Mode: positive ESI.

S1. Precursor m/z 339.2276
79.0542 4
81.0699 6 C6H9+
90.0548 3
91.0540 4 C7H7+
93.0697 2
95.0853 2
99.0439 1
100.0391 2
102.0548 8 C4H8NO2+
105.0697 7 C8H9+
119.0853 7 C9H11+
121.1010 1
128.0703 6 C6H10NO2+
133.1009 14 C10H13+
147.1166 6 C11H15+
149.1322 1
159.1167 6 C12H15+
161.1322 52 C12H17+
176.1431 2
202.1223 11
204.1380 63 C13H18NO+
221.1644 2
222.1484 1
247.1436 23
250.1795 2
265.1541 19 C14H21N2O3+ (loss of C4H10O)
293.1851 100 C16H25N2O3+ (loss of C2H6O)
339.2268 4 precursor
ID: C18H31N2O4+; most likely C18H30N2O4 as [M+H]+. No structure assigned. Confidence 0.72. Retention time: 345 s.

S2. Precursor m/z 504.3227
263.0459 22 C13H12O4P+
319.1084 43 C17H20O4P+
375.1711 100 C21H28O4P+
431.2334 47 C25H36O4P+ (loss of C4H11N)
487.2960 28 C29H44O4P+ (loss of NH3)
ID: Tentatively CC(C)(C)c1cc2c(c(C(C)(C)C)c1)OP(=O)(O)Oc1c(cc(C(C)(C)C)cc1C(C)(C)C)C2 (C29H43O4P, [M+NH4]+). Confidence 0.63. Retention time: 359 s.
Possible structures for C29H43O4P [M+NH4]+ (probability): 0.63 CC(C)(C)c1cc2c(c(C(C)(C)C)c1)OP(=O)(O)Oc1c(cc(C(C)(C)C)cc1C(C)(C)C)C2; 0.37 none of these

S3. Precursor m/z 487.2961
263.0460 38 C13H12O4P+
319.1084 49 C17H20O4P+
375.1711 100 C21H28O4P+
431.2334 20 C25H36O4P+ (loss of C4H8)
487.2935 2 precursor
ID: Tentatively CC(C)(C)c1cc2c(c(C(C)(C)C)c1)OP(=O)(O)Oc1c(cc(C(C)(C)C)cc1C(C)(C)C)C2 (C29H43O4P, [M+H]+). Class: Organic phosphoric acids and derivatives. Confidence 0.54. Retention time: 359 s.
Possible structures for C29H43O4P [M+H]+ (probability): 0.54 CC(C)(C)c1cc2c(c(C(C)(C)C)c1)OP(=O)(O)Oc1c(cc(C(C)(C)C)cc1C(C)(C)C)C2; 0.04 CC(C)(C)c1ccc2c(C(C)(C)C)c1Cc1c(C(C)(C)C)ccc(c1C(C)(C)C)OP(=O)(O)O2; 0.04 COP1(=O)Oc2c(cc(C(C)(C)C)cc2C(C)(C)C)-c2cc(C(C)(C)C)cc(C(C)(C)C)c2O1; 0.04 CC(C)(C)c1cc2c(c(C(C)(C)C)c1)Cc1c(cc(C(C)(C)C)cc1C(C)(C)C)OP(=O)(O)O2; 0.34 none of these

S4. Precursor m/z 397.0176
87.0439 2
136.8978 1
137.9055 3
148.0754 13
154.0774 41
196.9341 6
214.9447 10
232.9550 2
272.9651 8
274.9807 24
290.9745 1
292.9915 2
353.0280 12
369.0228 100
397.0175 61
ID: Losses from the precursor: CO to 369.0228, CO2 to 353.0280. Tentative formulas, best first: C19H14BrN2O3+ (94% of fragment height). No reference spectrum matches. Retention time: 370 s.

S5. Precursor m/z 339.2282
79.0542 4
81.0699 6 C6H9+
90.0548 3
91.0540 4 C7H7+
93.0697 2
95.0854 2
100.0391 2
102.0548 8 C4H8NO2+
105.0697 6 C8H9+
119.0853 7 C9H11+
121.1010 1
124.0755 1
128.0703 6 C6H10NO2+
133.1009 14 C10H13+
147.1165 7 C11H15+
149.1323 2
159.1166 6 C12H15+
161.1322 53 C12H17+
176.1430 2
202.1222 11
204.1379 66 C13H18NO+
221.1646 2
222.1489 1
247.1436 26
250.1795 2
265.1540 21 C14H21N2O3+ (loss of C4H10O)
293.1850 100 C16H25N2O3+ (loss of C2H6O)
339.2269 4 precursor
ID: C18H31N2O4+; most likely C18H30N2O4 as [M+H]+. No structure assigned. Confidence 0.72. Retention time: 350 s.

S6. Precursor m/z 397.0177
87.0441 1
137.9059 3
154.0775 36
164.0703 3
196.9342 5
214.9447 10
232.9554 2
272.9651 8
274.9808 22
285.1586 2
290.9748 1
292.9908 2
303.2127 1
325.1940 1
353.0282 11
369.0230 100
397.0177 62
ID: Losses from the precursor: CO to 369.0230, CO2 to 353.0282. Tentative formulas, best first: C16H15BrFN2O4+ (88% of fragment height). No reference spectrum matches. Retention time: 353 s.

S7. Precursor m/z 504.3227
263.0459 21 C13H12O4P+
319.1084 42 C17H20O4P+
375.1711 100 C21H28O4P+
431.2334 46 C25H36O4P+ (loss of C4H11N)
487.2960 27 C29H44O4P+ (loss of NH3)
ID: Tentatively CC(C)(C)c1cc2c(c(C(C)(C)C)c1)OP(=O)(O)Oc1c(cc(C(C)(C)C)cc1C(C)(C)C)C2 (C29H43O4P, [M+NH4]+). Confidence 0.63. Retention time: 365 s.
Possible structures for C29H43O4P [M+NH4]+ (probability): 0.63 CC(C)(C)c1cc2c(c(C(C)(C)C)c1)OP(=O)(O)Oc1c(cc(C(C)(C)C)cc1C(C)(C)C)C2; 0.37 none of these

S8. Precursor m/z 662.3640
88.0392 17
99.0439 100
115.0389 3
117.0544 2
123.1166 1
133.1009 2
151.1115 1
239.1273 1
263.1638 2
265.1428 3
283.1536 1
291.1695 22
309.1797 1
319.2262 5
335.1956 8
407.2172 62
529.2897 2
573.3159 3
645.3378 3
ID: Fragments with one fitting formula: 99.0439 C5H7O2+, 88.0392 C3H6NO2+. Tentative formulas, best first: C34H52N3O10+ (100% of fragment height); C35H56N3O5S2+ (100% of fragment height). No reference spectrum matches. Retention time: 344 s.

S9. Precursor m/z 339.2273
79.0542 4
81.0698 6 C6H9+
90.0548 3
91.0540 4 C7H7+
93.0696 2
95.0853 2
100.0390 2
102.0547 9 C4H8NO2+
105.0697 6 C8H9+
119.0852 7 C9H11+
121.1010 1
128.0703 7 C6H10NO2+
133.1008 15 C10H13+
135.1165 1
147.1165 6 C11H15+
149.1322 2
159.1166 6 C12H15+
161.1321 54 C12H17+
176.1430 2
202.1221 11
204.1379 62 C13H18NO+
221.1643 2
222.1485 1
247.1435 23
250.1792 2
265.1540 18 C14H21N2O3+ (loss of C4H10O)
293.1849 100 C16H25N2O3+ (loss of C2H6O)
339.2264 4 precursor
ID: C18H31N2O4+; most likely C18H30N2O4 as [M+H]+. No structure assigned. Confidence 0.72. Retention time: 367 s.

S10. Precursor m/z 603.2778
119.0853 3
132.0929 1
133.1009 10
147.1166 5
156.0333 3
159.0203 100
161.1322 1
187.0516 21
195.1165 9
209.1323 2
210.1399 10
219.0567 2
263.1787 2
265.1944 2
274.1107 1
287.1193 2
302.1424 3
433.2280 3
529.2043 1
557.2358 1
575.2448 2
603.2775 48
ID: Fragments with one fitting formula: 133.1009 C10H13+. Tentative formulas, best first: C25H48O14P+ (100% of fragment height). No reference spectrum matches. Retention time: 362 s.

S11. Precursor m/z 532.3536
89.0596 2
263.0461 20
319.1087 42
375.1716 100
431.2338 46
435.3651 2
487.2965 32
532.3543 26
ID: Losses from the precursor: C2H7N to 487.2965. Tentative formulas, best first: C31H51NO4P+ (97% of fragment height). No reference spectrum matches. Retention time: 364 s.

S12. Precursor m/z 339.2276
79.0543 4
81.0699 6 C6H9+
90.0549 3
91.0541 4 C7H7+
93.0697 2
95.0854 2
100.0392 2
102.0548 9 C4H8NO2+
105.0698 6 C8H9+
119.0853 7 C9H11+
121.1011 1
128.0704 6 C6H10NO2+
133.1010 14 C10H13+
147.1166 5 C11H15+
149.1326 1
159.1167 6 C12H15+
161.1323 53 C12H17+
176.1433 1
202.1223 9
204.1380 57 C13H18NO+
221.1649 2
222.1484 1
247.1437 21
250.1798 2
265.1542 18 C14H21N2O3+ (loss of C4H10O)
293.1852 100 C16H25N2O3+ (loss of C2H6O)
339.2266 5 precursor
ID: C18H31N2O4+; most likely C18H30N2O4 as [M+H]+. No structure assigned. Confidence 0.72. Retention time: 338 s.

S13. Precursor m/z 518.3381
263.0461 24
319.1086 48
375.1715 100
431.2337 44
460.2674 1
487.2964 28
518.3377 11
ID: Losses from the precursor: CH5N to 487.2964. Tentative formulas, best first: C30H49NO4P+ (97% of fragment height). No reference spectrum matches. Retention time: 365 s.

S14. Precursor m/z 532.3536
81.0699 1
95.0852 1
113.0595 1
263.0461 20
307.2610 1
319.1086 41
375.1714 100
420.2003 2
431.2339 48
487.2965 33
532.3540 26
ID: Losses from the precursor: C2H7N to 487.2965. Tentative formulas, best first: C31H51NO4P+ (94% of fragment height). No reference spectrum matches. Retention time: 371 s.

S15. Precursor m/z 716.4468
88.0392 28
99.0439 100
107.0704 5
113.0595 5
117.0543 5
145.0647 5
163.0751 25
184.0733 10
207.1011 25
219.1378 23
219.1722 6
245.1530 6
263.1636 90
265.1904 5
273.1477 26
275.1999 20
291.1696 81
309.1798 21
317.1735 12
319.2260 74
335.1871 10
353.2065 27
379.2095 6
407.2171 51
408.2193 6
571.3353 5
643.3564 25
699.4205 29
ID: Losses from the precursor: NH3 to 699.4205. Fragments with one fitting formula: 117.0543 C5H9O3+, 107.0704 C4H11O3+, 99.0439 C5H7O2+, 88.0392 C3H6NO2+. Tentative formulas, best first: C39H62N3O9+ (100% of fragment height). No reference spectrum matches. Retention time: 367 s.

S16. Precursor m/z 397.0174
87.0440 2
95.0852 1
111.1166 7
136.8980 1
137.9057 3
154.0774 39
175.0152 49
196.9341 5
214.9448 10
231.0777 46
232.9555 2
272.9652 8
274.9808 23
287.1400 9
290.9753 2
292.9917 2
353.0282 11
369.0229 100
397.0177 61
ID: Losses from the precursor: CO to 369.0229, CO2 to 353.0282. Fragments with one fitting formula: 111.1166 C8H15+. No confident formula. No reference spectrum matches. Retention time: 364 s.

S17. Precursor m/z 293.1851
79.0543 12 C6H7+
81.0699 16 C6H9+
83.0856 3
90.0548 5 C3H8NO2+
91.0541 14 C7H7+
93.0697 6 C7H9+
95.0853 7 C7H11+
100.0389 6 C4H6NO2+
102.0547 13 C4H8NO2+
105.0697 17 C8H9+
107.0852 2
119.0853 19 C9H11+
121.1007 3
124.0754 3
128.0703 11 C6H10NO2+
133.1009 35 C10H13+
135.1167 3
145.1008 2
147.1166 14 C11H15+
149.1322 3
159.1166 14 C12H15+
161.1322 99 C12H17+
176.1429 4
202.1223 17 C13H16NO+ (loss of C3H9NO2)
204.1379 100 C13H18NO+ (loss of C3H7NO2)
247.1436 26 C14H19N2O2+ (loss of C2H6O)
265.1541 15 C14H21N2O3+ (loss of C2H4)
293.1849 53 precursor
ID: Ion formula probably C16H25N2O3+. Confidence 0.56. Retention time: 370 s.

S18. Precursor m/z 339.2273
79.0542 4
81.0698 6 C6H9+
90.0548 4
91.0540 4 C7H7+
93.0696 2
95.0853 2
100.0390 2
102.0547 8 C4H8NO2+
105.0697 6 C8H9+
119.0852 7 C9H11+
121.1007 1
128.0703 7 C6H10NO2+
133.0644 7 C9H9O+
133.1008 14 C10H13+
147.1164 6 C11H15+
149.1323 1
159.1165 7 C12H15+
161.1321 52 C12H17+
176.1430 1
189.1269 8 C13H17O+
202.1221 12
204.1379 62 C13H18NO+
221.1645 2
247.1434 23
250.1794 2
265.1539 18 C14H21N2O3+ (loss of C4H10O)
293.1849 100 C16H25N2O3+ (loss of C2H6O)
339.2266 4 precursor
ID: C18H31N2O4+; most likely C18H30N2O4 as [M+H]+. No structure assigned. Confidence 0.72. Retention time: 356 s.

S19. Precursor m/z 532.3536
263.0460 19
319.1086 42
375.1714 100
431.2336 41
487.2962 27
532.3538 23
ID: Losses from the precursor: C2H7N to 487.2962. Tentative formulas, best first: C31H51NO4P+ (100% of fragment height). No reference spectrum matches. Retention time: 357 s.

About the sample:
Sample origin: Homo sapiens
MS platform: Q Exactive
Clinical group: no disease reported
Method: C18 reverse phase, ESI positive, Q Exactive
Material: tooth powder
Extract: methanol-water (1:1)
Title: phase2 1000 teeth
Tags: Teeth, Stains
MassIVE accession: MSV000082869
